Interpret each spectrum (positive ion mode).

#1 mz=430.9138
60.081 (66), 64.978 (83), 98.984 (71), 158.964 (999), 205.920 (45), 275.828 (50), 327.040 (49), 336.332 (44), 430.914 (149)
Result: Reads as inorganic or metal-containing ion. A better scan would help confirm this. The spectrum may be mixed. Retention 1666 s. Collision energy 21.

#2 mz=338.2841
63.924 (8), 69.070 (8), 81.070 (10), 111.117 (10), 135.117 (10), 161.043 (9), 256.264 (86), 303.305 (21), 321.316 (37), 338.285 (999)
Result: No annotation. The spectrum may be mixed. Retention 1668 s. Collision energy 21.

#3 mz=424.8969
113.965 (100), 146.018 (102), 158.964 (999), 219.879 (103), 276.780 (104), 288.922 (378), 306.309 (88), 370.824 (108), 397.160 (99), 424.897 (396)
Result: Reads as inorganic or metal-containing ion. Retention 1674 s. Collision energy 21.

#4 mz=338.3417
52.894 (7), 63.885 (7), 76.878 (9), 100.891 (8), 103.051 (8), 256.264 (76, C16H34NO+ (C6H10 lost)), 260.856 (8), 303.305 (17, C22H39+ (H2O + NH3 lost)), 321.315 (13, C22H41O+ (NH3 lost)), 338.342 (999, C22H44NO+ precursor)
Result: Ion C22H44NO+, likely [M+H]+ of C22H43NO; structure open. A better scan would help confirm this. Retention 1674 s. Collision energy 21.

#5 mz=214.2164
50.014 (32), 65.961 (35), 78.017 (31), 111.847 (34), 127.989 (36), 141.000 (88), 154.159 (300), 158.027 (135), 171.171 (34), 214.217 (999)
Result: Tentative composition C13H28NO+. Retention 1674 s. Collision energy 21.

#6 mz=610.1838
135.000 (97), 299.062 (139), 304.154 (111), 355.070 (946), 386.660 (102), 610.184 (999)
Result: Reads as siloxane background ion. A better scan would help confirm this. Retention 1672 s. Collision energy 21.

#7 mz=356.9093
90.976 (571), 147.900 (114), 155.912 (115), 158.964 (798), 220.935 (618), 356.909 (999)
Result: Reads as inorganic or metal-containing ion. Retention 1674 s. Collision energy 21.

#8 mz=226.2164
55.074 (38), 86.097 (49, C5H12N+), 90.977 (139), 100.112 (42, C6H14N+), 101.116 (42), 111.016 (36), 126.128 (73, C8H16N+), 154.159 (316, C10H20N+ (C4H8O lost)), 158.964 (55), 226.217 (999, C14H28NO+ precursor)
Result: Composition C14H28NO+; not identified further. A better scan would help confirm this. Retention 1672 s. Collision energy 21.

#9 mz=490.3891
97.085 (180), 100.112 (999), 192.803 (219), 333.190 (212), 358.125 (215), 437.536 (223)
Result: Tentative composition C30H52NO4+. Retention 1671 s. Collision energy 21.

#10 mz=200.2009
67.946 (7), 98.096 (8), 140.143 (296, C9H18N+ (C3H8O lost)), 165.108 (6), 168.175 (7), 200.201 (999, C12H26NO+ precursor)
Result: Ion C12H26NO+, likely [M+H]+ of C12H25NO; structure open. Retention 1670 s. Collision energy 21.

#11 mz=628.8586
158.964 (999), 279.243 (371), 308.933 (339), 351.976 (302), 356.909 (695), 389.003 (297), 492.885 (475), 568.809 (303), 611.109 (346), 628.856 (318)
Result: Reads as inorganic or metal-containing ion. Retention 1674 s. Collision energy 21.

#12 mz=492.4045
72.993 (440, C2HO3+), 94.122 (459), 102.128 (999, C6H16N+), 242.273 (435), 378.833 (441)
Result: Tentatively CCCCCCNC(=O)CCC(C)C1CCC2C3C(O)CC4CC(O)CCC4(C)C3CC(O)C12C or a related isomer (C30H53NO4, [M+H]+). A better scan would help confirm this. Retention 1667 s. Collision energy 21.
Candidates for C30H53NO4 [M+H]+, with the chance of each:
- CCCCCCNC(=O)CCC(C)C1CCC2C3C(O)CC4CC(O)CCC4(C)C3CC(O)C12C 0.30
- CCCCCCNC(=O)CCC(C)C1CCC2C3C(O)C(O)C4CC(O)CCC4(C)C3CCC12C (in silico) 0.03
- none of these 0.67

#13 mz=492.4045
85.101 (61, C6H13+), 102.128 (999, C6H16N+), 158.964 (19), 458.984 (11), 492.404 (92, C30H54NO4+ precursor)
Result: Tentatively CCCCCCNC(=O)CCC(C)C1CCC2C3C(O)CC4CC(O)CCC4(C)C3CC(O)C12C or a related isomer (C30H53NO4, [M+H]+). Retention 1666 s. Collision energy 21.
Candidates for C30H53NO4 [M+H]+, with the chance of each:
- CCCCCCNC(=O)CCC(C)C1CCC2C3C(O)CC4CC(O)CCC4(C)C3CC(O)C12C 0.24
- CCCCCCNC(=O)CCC(C)C1CCC2C3C(O)C(O)C4CC(O)CCC4(C)C3CCC12C (in silico) 0.04
- none of these 0.72

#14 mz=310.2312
125.107 (224, C7H13N2+), 144.836 (39), 207.186 (596, C13H23N2+), 211.932 (42), 233.832 (46), 310.231 (999, C17H32N3S+ precursor)
Result: Tentatively N,N'-dicyclohexylthiomorpholine-4-carboximidamide, C1CCC(N=C(NC2CCCCC2)N2CCSCC2)CC1 (C17H31N3S, [M+H]+). A better scan would help confirm this. Retention 1670 s. Collision energy 21.
Candidates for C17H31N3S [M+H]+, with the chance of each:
- N,N'-dicyclohexylthiomorpholine-4-carboximidamide, C1CCC(N=C(NC2CCCCC2)N2CCSCC2)CC1 0.52
- none of these 0.48

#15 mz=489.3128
90.047 (156, C7H6+•), 377.188 (638, C21H30O4P+), 408.018 (135), 433.250 (531, C25H38O4P+ (C4H8 lost)), 479.293 (146), 489.313 (999, C29H46O4P+ precursor)
Result: Ion C29H46O4P+, likely [M+H]+ of C29H45O4P; structure open. A better scan would help confirm this. Retention 1669 s. Collision energy 21.
Candidates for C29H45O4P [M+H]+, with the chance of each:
- bis(2,4-ditert-butylphenyl) methyl phosphate, COP(=O)(Oc1ccc(C(C)(C)C)cc1C(C)(C)C)Oc1ccc(C(C)(C)C)cc1C(C)(C)C 0.33
- none of these 0.67

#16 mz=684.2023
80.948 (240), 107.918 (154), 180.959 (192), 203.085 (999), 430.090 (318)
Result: Reads as siloxane background ion. A better scan would help confirm this. Retention 1672 s. Collision energy 21.

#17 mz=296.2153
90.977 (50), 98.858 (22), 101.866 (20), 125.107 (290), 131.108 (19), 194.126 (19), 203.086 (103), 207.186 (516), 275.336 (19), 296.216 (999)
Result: Candidate ion formulas, none certain: C16H30N3S+ (48% of fragment height). Retention 1676 s. Collision energy 21.

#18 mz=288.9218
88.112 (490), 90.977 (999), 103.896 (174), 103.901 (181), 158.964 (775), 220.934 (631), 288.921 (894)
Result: Reads as inorganic or metal-containing ion. Retention 1668 s. Collision energy 21.

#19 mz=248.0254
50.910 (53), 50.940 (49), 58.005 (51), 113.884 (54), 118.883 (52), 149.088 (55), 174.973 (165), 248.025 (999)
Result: Reads as inorganic or metal-containing ion. Retention 1675 s. Collision energy 21.

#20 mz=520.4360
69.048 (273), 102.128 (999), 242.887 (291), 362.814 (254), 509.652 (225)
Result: Tentative composition C32H58NO4+. Retention 1671 s. Collision energy 21.

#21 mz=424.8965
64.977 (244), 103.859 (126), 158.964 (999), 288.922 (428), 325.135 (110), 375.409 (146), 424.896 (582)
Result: Reads as inorganic or metal-containing ion. The spectrum may be mixed. Retention 1666 s. Collision energy 21.

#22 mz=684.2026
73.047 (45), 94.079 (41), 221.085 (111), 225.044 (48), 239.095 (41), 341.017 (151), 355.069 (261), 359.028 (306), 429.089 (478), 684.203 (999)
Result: Reads as siloxane background ion. Retention 1668 s. Collision energy 21.

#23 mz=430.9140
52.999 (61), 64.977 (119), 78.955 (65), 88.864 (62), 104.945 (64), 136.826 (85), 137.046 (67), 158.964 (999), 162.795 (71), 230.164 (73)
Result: Reads as inorganic or metal-containing ion. The spectrum may be mixed. Retention 1675 s. Collision energy 21.

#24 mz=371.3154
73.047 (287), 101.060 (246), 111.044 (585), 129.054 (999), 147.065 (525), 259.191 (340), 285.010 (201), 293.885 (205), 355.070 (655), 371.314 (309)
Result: Unassigned. Retention 1670 s. Collision energy 21.

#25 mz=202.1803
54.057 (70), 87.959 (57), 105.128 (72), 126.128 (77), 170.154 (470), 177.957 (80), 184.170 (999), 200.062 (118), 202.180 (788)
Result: Precursor loses H2O to 184.170, CH4O to 170.154. Retention 1670 s. Collision energy 21.

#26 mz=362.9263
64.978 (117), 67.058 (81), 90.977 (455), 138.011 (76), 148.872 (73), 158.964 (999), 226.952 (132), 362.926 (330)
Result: Probably not a sample metabolite as such: salt cluster ion, C5H5O10Na6+. Retention 1671 s. Collision energy 21.

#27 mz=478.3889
60.081 (27), 71.086 (50, C5H11+), 88.112 (999, C5H14N+), 92.901 (16), 202.951 (15), 221.090 (15), 247.955 (17), 279.010 (15), 458.050 (18), 478.389 (82, C29H52NO4+ precursor)
Result: Tentative composition C29H52NO4+. Retention 1673 s. Collision energy 21.

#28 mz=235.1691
57.070 (15, C4H9+), 179.107 (19, C11H15O2+ (C4H8 lost)), 235.169 (999, C15H23O2+ precursor)
Result: Tentatively 3,5-Ditert-butyl-4-hydroxybenzaldehyde, CC(C)(C)c1cc(C=O)cc(C(C)(C)C)c1O or a related isomer (C15H22O2, [M+H]+). Retention 1671 s. Collision energy 21.
Candidates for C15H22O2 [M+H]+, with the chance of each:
- 3,5-Ditert-butyl-4-hydroxybenzaldehyde, CC(C)(C)c1cc(C=O)cc(C(C)(C)C)c1O 0.44
- 3,5-Di-tert-butylsalicylaldehyde, CC(C)(C)c1cc(C=O)c(O)c(C(C)(C)C)c1 0.06
- none of these 0.50

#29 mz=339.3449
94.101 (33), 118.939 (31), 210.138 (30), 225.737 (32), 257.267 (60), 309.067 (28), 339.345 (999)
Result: Composition C22H44NO+; not identified further. What was isolated is the M+1 isotope of that ion. Retention 1675 s. Collision energy 21.

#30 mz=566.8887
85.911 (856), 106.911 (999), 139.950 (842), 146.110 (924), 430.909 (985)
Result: Reads as inorganic or metal-containing ion. Retention 1674 s. Collision energy 21.

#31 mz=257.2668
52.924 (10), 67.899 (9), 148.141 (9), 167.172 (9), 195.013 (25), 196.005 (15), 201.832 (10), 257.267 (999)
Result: Tentative composition C16H34NO+. What was isolated is the M+1 isotope of that ion. Retention 1669 s. Collision energy 21.

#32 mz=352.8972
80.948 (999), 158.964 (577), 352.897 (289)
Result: Probably not a sample metabolite as such: salt cluster ion, C4O4ClF6Na4+. Retention 1668 s. Collision energy 21.

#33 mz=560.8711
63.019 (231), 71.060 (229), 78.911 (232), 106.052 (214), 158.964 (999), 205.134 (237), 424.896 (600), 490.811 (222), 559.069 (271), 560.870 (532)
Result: Reads as inorganic or metal-containing ion. A better scan would help confirm this. Retention 1674 s. Collision energy 21.

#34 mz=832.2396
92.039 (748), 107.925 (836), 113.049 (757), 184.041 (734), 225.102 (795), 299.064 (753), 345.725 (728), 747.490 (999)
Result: Reads as siloxane background ion. A better scan would help confirm this. Retention 1674 s. Collision energy 21.

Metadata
Organism: Homo sapiens; human cytomegalovirus
MS platform: Thermo Orbitrap Exploris 240
Time: 72 hours post infection
Material: cultured primary fibroblast cells
Strain: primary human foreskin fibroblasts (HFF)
Method: positive mode, reversed phase C18
Treatment: HCMV infection with vehicle (water)
Run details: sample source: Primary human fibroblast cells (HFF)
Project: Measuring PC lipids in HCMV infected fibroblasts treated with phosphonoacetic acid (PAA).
